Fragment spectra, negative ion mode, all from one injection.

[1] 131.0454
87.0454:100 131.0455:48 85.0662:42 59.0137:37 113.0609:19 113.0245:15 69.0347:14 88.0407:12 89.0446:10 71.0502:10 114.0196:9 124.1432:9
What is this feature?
Fragments with one fitting formula: 114.0196 C4H4NO3-, 88.0407 C3H6NO2-, 87.0454 C4H7O2-, 59.0137 C2H3O2-. The spectrum may be mixed. Retention time: 6.9 min. Energy setting: 40.

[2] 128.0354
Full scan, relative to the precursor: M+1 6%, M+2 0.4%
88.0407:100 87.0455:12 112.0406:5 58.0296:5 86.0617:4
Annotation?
Tentative composition C5H6NO3-. Retention time: 7.0 min. Energy setting: 40.
Fragment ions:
58.0296: C2H4NO- loss of C3H2O2

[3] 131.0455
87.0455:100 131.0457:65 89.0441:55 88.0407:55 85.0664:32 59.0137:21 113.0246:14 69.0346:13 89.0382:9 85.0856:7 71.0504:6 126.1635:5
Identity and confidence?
Precursor loses HNCO to 88.0407. Fragments with one fitting formula: 88.0407 C3H6NO2-, 87.0455 C4H7O2-, 59.0137 C2H3O2-. Retention time: 7.3 min. Energy setting: 40.

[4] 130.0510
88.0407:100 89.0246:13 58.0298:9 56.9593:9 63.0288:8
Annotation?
The ion is C5H8NO3-. A better scan would help confirm this. The spectrum may be mixed. Retention time: 7.3 min. Energy setting: 40.
Fragment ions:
58.0298: C2H4NO- loss of C3H4O2
88.0407: C3H6NO2- loss of C2H2O
89.0246: C3H5O3- loss of C2H3N

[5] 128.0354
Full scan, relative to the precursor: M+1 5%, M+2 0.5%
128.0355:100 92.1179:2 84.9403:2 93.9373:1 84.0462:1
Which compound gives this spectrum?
The ion is C5H6NO3-. A better scan would help confirm this. Retention time: 7.4 min. Energy setting: 40.

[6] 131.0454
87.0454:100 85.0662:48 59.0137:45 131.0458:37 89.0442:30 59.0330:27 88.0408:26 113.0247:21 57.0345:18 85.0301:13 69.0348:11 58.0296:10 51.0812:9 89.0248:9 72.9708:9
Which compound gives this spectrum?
Fragments with one fitting formula: 89.0248 C3H5O3-, 88.0408 C3H6NO2-, 87.0454 C4H7O2-, 59.0137 C2H3O2-, 58.0296 C2H4NO-, 57.0345 C3H5O-. The spectrum may be mixed. Retention time: 7.5 min. Energy setting: 40.

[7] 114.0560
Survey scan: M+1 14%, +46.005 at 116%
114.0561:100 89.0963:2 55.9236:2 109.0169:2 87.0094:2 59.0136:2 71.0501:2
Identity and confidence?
Tentative composition C5H8NO2-. Retention time: 7.5 min. Energy setting: 40.

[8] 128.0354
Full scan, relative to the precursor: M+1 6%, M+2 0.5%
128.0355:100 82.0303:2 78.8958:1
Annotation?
The ion is C5H6NO3-. A better scan would help confirm this. Retention time: 7.6 min. Energy setting: 40.
Fragment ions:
82.0303: C4H4NO- loss of CH2O2
128.0355: C5H6NO3- precursor

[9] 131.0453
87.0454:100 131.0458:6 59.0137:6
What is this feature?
Fragments with one fitting formula: 87.0454 C4H7O2-, 59.0137 C2H3O2-. The spectrum may be mixed. Retention time: 7.6 min. Energy setting: 40.

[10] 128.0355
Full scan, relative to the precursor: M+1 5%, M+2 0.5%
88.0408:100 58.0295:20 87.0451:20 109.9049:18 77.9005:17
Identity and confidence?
Tentative composition C5H6NO3-. Retention time: 7.7 min. Energy setting: 40.
Fragment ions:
58.0295: C2H4NO- loss of C3H2O2

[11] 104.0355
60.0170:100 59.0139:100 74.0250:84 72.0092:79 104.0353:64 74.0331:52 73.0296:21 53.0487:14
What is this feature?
Precursor loses CH2O to 74.0250, CH4O to 72.0092, CH3NO to 59.0139. Fragments with one fitting formula: 74.0250 C2H4NO2-, 73.0296 C3H5O2-, 72.0092 C2H2NO2-, 59.0139 C2H3O2-. Commonly read as 74.0250 (glycinate), though other structures fit. The spectrum may be mixed. Retention time: 7.7 min. Energy setting: 40.

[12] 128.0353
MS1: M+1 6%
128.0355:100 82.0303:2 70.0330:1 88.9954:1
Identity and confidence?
Tentative composition C5H6NO3-. Retention time: 8.0 min. Energy setting: 40.

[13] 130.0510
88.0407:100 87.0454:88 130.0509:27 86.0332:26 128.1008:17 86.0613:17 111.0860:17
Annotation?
Tentative composition C5H8NO3-. The spectrum may be mixed. Retention time: 8.1 min. Energy setting: 40.
Fragment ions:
86.0613: C4H8NO- loss of CO2
87.0454: C4H7O2- loss of HNCO
88.0407: C3H6NO2- loss of C2H2O
130.0509: C5H8NO3- precursor

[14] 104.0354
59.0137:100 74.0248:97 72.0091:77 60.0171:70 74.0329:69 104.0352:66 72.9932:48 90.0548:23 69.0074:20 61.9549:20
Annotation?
Precursor loses CH2O to 74.0248, CH5N to 72.9932, CH4O to 72.0091, CH3NO to 59.0137. Fragments with one fitting formula: 74.0248 C2H4NO2-, 72.9932 C2HO3-, 72.0091 C2H2NO2-, 59.0137 C2H3O2-. Commonly read as 74.0248 (glycinate), though other structures fit. Candidate ion formulas, none certain: C3H6NO3- 0.48. The spectrum may be mixed. Retention time: 8.1 min. Energy setting: 40.

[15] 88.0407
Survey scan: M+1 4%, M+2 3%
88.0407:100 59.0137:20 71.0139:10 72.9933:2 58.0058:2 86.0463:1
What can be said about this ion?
C3H6NO2-; most likely C3H7NO2 as [M-H]-. No structure assigned. Retention time: 8.2 min. Energy setting: 40.
Ranked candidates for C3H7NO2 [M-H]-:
Alanine, CC(N)C(=O)O: 0.41
beta-Alanine, NCCC(=O)O: 0.07
other: 0.52
Fragment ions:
59.0137: C2H3O2- loss of CH3N
71.0139: C3H3O2- loss of NH3
88.0407: C3H6NO2- precursor

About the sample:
Source: Mus musculus
Instrument: Thermo Q Exactive Orbitrap
Time: 2 hours after treatment
Material: tumor interstitial fluid (pancreatic ductal adenocarcinoma)
Treatment: arginase inhibitor CB-1158
Dose: 100 mg/kg
This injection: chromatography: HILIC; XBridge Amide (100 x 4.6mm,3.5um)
Dataset: HPLC-MS-MS analysis amino acid levels in PDAC IF samples upon arginase inhibition
